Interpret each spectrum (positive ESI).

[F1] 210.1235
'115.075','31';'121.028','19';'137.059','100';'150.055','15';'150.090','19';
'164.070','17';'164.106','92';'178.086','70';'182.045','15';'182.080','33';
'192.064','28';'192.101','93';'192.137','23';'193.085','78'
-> Tentative composition C10H16N3O2+. Retention 141 s.

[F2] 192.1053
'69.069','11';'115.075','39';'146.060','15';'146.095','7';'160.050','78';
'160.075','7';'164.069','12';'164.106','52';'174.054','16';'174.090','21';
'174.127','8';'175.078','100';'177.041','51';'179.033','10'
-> Neutral losses: NH3 to 175.078. By mass alone: 115.075 C6H11O2+, 69.069 C5H9+. Retention 173 s.

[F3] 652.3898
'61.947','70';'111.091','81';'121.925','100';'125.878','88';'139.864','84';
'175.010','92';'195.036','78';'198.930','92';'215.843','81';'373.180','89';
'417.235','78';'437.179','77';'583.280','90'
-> Tentative composition C29H59NNaO13+. Another ion of the same compound would help confirm this. Retention 416 s.

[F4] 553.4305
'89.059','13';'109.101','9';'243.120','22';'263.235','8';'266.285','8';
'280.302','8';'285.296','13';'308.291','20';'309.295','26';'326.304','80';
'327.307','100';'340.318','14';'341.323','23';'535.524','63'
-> The ion is C29H61O9+. This scan alone may not settle the call. Retention 625 s.

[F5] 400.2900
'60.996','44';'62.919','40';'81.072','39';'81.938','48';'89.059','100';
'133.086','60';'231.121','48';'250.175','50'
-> The ion is C18H42NO8+. This scan alone may not settle the call. Retention 340 s.

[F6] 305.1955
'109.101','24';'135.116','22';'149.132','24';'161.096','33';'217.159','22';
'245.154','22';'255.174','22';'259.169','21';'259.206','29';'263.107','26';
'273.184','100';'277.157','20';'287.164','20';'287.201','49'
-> Tentative composition C15H29O6+. Another ion of the same compound would help confirm this. Retention 493 s.

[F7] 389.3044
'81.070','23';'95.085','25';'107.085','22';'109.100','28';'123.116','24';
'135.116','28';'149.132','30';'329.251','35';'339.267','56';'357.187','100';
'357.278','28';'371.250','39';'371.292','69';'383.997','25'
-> The ion is C25H41O3+. Class: Steroids and steroid derivatives. Confidence 0.98. Retention 573 s.
Peak assignments: 81.070 C6H9+; 95.085 C7H11+; 107.085 C8H11+; 109.100 C8H13+; 123.116 C9H15+; 135.116 C10H15+; 149.132 C11H17+; 339.267 C24H35O+ loss of CH6O2; 357.278 C24H37O2+ loss of CH4O; 371.292 C25H39O2+ loss of H2O
Structure candidates, most likely first: 0.09 BIDD:PXR0105, COC(=O)CCC(C)C1CCC2C3CCC4CC(=O)CCC4(C)C3CCC12C as [M+H]+; 0.09 Methyl Deoxycholate, COC(=O)CCC(C)C1CCC2C3CCC4CC(O)CCC4(C)C3CC(O)C12C as [M+H-H2O]+; 0.05 COC(=O)CCC(C)C1CCC2C3CC=C4CC(O)CCC4(C)C3CCC12C as [M+H]+; 0.77 other

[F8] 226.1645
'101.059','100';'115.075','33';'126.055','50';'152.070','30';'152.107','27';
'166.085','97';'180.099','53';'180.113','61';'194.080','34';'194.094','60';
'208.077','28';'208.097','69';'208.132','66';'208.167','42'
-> Tentative composition C9H24NO5+. Another ion of the same compound would help confirm this. Retention 155 s.

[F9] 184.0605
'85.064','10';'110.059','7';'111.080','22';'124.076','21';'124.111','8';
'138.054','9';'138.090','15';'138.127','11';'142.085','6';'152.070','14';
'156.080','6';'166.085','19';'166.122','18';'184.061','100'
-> The ion is C8H10NO4+. May be an in-source fragment. Retention 148 s.

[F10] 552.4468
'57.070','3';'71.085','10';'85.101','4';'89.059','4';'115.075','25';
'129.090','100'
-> Ion C29H62NO8+, likely [M+NH4]+ of C29H58O8; structure open. Confidence 0.77. Retention 662 s.
Peak assignments: 71.085 C5H11+; 115.075 C6H11O2+; 129.090 C7H13O2+

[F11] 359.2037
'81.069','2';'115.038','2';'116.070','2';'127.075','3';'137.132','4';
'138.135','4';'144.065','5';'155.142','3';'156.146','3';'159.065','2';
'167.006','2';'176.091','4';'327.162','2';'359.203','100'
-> By mass alone: 159.065 C7H11O4+, 155.142 C10H19O+, 144.065 C6H10NO3+, 137.132 C10H17+, 127.075 C7H11O2+, 116.070 C5H10NO2+, 115.038 C5H7O3+, 81.069 C6H9+. Retention 406 s.

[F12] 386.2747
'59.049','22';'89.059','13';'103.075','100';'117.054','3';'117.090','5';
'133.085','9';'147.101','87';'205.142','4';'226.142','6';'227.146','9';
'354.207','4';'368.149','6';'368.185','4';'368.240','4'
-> [M+NH4]+ of C17H36O8; a weak lead is 1,3-bis[2-[2-(2-methoxyethoxy)ethoxy]ethoxy]propane, COCCOCCOCCOCCCOCCOCCOCCOC or something close to it. Class: Organooxygen compounds. Confidence 0.51. Retention 277 s.
Peak assignments: 59.049 C3H7O+; 89.059 C4H9O2+; 103.075 C5H11O2+; 117.090 C6H13O2+; 147.101 C7H15O3+

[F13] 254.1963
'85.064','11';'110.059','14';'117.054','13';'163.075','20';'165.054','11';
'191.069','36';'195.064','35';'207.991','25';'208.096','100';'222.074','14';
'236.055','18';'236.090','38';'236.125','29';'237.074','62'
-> Tentative composition C11H28NO5+. This scan alone may not settle the call. Retention 128 s.

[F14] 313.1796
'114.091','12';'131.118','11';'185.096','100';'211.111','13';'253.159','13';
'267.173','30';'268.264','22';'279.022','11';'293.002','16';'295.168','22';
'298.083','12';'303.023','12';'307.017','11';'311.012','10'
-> Ion C20H25O3+, likely [M+H]+ of C20H24O3; structure open. Confidence 0.78. Retention 540 s.
Peak assignments: 185.096 C13H13O+; 211.111 C15H15O+; 267.173 C19H23O+ loss of CH2O2; 295.168 C20H23O2+ loss of H2O

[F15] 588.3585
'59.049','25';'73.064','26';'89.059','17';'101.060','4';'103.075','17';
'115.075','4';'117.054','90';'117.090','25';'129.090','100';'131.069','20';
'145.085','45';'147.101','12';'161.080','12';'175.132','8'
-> Tentative composition C26H54NO13+. Confidence 0.81. Retention 434 s.
Peak assignments: 59.049 C3H7O+; 73.064 C4H9O+; 89.059 C4H9O2+; 101.060 C5H9O2+; 103.075 C5H11O2+; 117.054 C5H9O3+; 117.090 C6H13O2+; 129.090 C7H13O2+; 131.069 C6H11O3+; 145.085 C7H13O3+; 147.101 C7H15O3+; 161.080 C7H13O4+; 175.132 C9H19O3+

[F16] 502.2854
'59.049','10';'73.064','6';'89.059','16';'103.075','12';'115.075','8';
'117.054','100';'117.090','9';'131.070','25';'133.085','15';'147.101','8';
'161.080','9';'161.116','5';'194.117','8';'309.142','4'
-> [M+NH4]+ of C21H40O12; a weak lead is COC(=O)CCOCCOCCOCCOCCOCCOCCOCCOCC(=O)OC or something close to it. Class: Carboxylic acids and derivatives. Confidence 0.51. Retention 326 s.
Peak assignments: 59.049 C3H7O+; 73.064 C4H9O+; 89.059 C4H9O2+; 103.075 C5H11O2+; 115.075 C6H11O2+; 117.054 C5H9O3+; 117.090 C6H13O2+; 131.070 C6H11O3+; 147.101 C7H15O3+; 161.080 C7H13O4+; 161.116 C8H17O3+; 194.117 C11H16NO2+
Structure candidates for C21H40O12 [M+NH4]+, most likely first: 0.41 COC(=O)CCOCCOCCOCCOCCOCCOCCOCCOCC(=O)OC; 0.09 CC(=O)OCCOCCOCCOCCOCCOCCOCCOCCOCCC(=O)O; 0.06 COC(=O)COCCOCCOCCOCCOCCOCCOCCOCCOC(C)=O; 0.44 other

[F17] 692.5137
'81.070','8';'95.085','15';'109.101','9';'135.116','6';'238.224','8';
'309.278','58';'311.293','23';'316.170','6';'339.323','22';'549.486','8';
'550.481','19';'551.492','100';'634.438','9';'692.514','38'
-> Neutral losses: C2H8NO4P to 551.492. By mass alone: 135.116 C10H15+, 109.101 C8H13+, 95.085 C7H11+, 81.070 C6H9+. Retention 789 s.

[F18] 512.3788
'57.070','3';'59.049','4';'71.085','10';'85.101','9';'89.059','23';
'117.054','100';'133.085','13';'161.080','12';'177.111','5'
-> Likely CCCCCCCCCCOCCOCCOCCOCCOCCOCCOCC(=O)OC or a close isomer (C25H50O9, [M+NH4]+). Class: Carboxylic acids and derivatives. Confidence 0.73. Retention 596 s.
Peak assignments: 59.049 C3H7O+; 71.085 C5H11+; 85.101 C6H13+; 89.059 C4H9O2+; 117.054 C5H9O3+; 161.080 C7H13O4+; 177.111 C8H17O4+
Structure candidates for C25H50O9 [M+NH4]+, most likely first: 0.73 CCCCCCCCCCOCCOCCOCCOCCOCCOCCOCC(=O)OC; 0.27 other

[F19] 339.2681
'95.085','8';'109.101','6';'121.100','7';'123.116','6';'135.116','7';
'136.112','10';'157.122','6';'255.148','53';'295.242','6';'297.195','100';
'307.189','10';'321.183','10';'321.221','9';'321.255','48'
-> Neutral losses: H2O to 321.255. By mass alone: 136.112 C9H14N+, 135.116 C10H15+, 123.116 C9H15+, 121.100 C9H13+, 109.101 C8H13+, 95.085 C7H11+. Retention 592 s.

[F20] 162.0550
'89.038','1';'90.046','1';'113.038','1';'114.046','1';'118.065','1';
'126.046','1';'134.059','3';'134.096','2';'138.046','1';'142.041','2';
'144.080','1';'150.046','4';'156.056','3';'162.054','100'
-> The ion is C9H8NO2+. Retention 77 s.

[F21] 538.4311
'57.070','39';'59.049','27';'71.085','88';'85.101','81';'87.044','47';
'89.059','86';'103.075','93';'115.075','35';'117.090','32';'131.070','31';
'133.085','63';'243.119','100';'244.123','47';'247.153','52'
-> Tentative composition C28H60NO8+. Another ion of the same compound would help confirm this. Confidence 0.88. Retention 661 s.
Peak assignments: 57.070 C4H9+; 59.049 C3H7O+; 71.085 C5H11+; 85.101 C6H13+; 87.044 C4H7O2+; 103.075 C5H11O2+; 115.075 C6H11O2+; 117.090 C6H13O2+; 131.070 C6H11O3+; 247.153 C12H23O5+

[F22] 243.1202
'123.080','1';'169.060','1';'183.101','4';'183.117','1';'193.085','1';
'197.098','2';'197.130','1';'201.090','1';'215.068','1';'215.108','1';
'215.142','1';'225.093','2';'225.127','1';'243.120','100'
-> By mass alone: 169.060 C7H9N2O3+, 123.080 C8H11O+. Retention 299 s.

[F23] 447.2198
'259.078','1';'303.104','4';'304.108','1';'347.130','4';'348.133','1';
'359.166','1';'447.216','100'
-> Tentative composition C19H36NaO10+. Another ion of the same compound would help confirm this. Confidence 0.52. Retention 413 s.
Peak assignments: 259.078 C9H16NaO7+; 303.104 C11H20NaO8+; 347.130 C13H24NaO9+; 359.166 C15H28NaO8+ loss of C4H8O2; 447.216 precursor

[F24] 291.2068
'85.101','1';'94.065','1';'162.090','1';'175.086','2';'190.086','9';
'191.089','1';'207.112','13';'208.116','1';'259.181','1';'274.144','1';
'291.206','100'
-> Ion C17H27N2O2+, likely [M+H]+ of C17H26N2O2; structure open. Confidence 0.88. Retention 366 s.
Peak assignments: 85.101 C6H13+; 94.065 C6H8N+; 175.086 C10H11N2O+; 190.086 C11H12NO2+; 207.112 C11H15N2O2+ loss of C6H12; 291.206 precursor

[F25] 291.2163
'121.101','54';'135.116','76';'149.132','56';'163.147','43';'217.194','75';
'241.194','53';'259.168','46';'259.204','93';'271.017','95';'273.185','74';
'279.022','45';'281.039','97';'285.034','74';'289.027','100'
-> Tentative composition C15H31O5+. The call may need more than this one scan. Retention 536 s.

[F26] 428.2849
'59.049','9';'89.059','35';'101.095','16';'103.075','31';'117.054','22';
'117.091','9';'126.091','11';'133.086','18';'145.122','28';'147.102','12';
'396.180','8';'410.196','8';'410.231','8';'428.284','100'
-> The ion is C19H42NO9+. Class: Carboxylic acids and derivatives. This scan alone may not settle the call. Confidence 0.93. Retention 406 s.
Peak assignments: 59.049 C3H7O+; 89.059 C4H9O2+; 101.095 C6H13O+; 103.075 C5H11O2+; 117.054 C5H9O3+; 117.091 C6H13O2+; 145.122 C8H17O2+; 147.102 C7H15O3+; 428.284 precursor

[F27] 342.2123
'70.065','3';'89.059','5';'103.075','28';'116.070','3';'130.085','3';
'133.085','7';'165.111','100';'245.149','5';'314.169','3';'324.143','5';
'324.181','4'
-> Ion C14H32NO8+, likely [M+NH4]+ of C14H28O8; structure open. This scan alone may not settle the call. Confidence 0.71. Retention 129 s.
Peak assignments: 89.059 C4H9O2+; 103.075 C5H11O2+; 165.111 C7H17O4+
Structure candidates for C14H28O8 [M+NH4]+, most likely first: 0.30 CCOC(=O)COCCOCCOCCOCCOCCO; 0.70 other

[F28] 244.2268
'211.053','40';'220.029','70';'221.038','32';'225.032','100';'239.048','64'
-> The ion is C14H30NO2+. This scan alone may not settle the call. Retention 524 s.

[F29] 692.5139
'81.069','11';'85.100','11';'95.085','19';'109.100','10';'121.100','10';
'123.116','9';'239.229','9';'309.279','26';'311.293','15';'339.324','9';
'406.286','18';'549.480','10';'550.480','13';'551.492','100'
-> Neutral losses: C2H8NO4P to 551.492. By mass alone: 123.116 C9H15+, 109.100 C8H13+, 95.085 C7H11+, 85.100 C6H13+, 81.069 C6H9+. Retention 832 s.

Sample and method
Source given for the study: environmental samples
Acquired on: LTQ Orbitrap Elite
Study design: Coastal water and aerosol samples were collected near a sewage-polluted river mouth and at a reference site to test whether coastal water pollution transfers to air in sea spray aerosol. Non-targeted LC-MS/MS was used to find chemical links between polluted water and aerosol.
This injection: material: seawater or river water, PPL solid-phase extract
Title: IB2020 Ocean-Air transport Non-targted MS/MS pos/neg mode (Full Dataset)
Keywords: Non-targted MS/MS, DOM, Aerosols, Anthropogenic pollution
